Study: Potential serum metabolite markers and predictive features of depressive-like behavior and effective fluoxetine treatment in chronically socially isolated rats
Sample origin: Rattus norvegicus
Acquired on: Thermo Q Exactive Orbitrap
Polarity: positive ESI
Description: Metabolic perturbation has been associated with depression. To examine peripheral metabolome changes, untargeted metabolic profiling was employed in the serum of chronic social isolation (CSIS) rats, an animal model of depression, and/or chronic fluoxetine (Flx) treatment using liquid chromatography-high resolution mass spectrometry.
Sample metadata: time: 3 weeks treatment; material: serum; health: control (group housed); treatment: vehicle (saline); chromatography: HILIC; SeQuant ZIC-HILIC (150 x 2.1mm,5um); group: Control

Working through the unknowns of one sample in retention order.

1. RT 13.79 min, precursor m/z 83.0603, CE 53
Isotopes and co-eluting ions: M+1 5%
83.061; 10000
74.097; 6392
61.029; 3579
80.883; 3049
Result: Tentative composition C4H7N2+. Much of the strong signal is not assigned to this ion.

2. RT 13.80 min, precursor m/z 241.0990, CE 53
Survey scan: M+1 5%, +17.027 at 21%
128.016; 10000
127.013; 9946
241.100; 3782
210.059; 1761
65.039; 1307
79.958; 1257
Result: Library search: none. No confident formula. Losses from the precursor: CH5N to 210.059.

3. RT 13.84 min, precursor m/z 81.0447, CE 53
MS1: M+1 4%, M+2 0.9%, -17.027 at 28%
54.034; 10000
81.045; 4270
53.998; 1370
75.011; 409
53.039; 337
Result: Ion C4H5N2+, likely [M+H]+ of C4H4N2; structure open. Confidence 0.90.
Candidates, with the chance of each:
  Pyrimidine, c1cncnc1 as [M+H]+ (18%)
  1H-imidazol-5-ylmethanol, OCc1cnc[nH]1 as [M+H-H2O]+ (7%)
  Pyrazine, c1cnccn1 as [M+H]+ (3%)
  not listed (72%)
Assigned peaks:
  m/z 54.034 C3H4N+ loss of HCN
  m/z 81.045 precursor
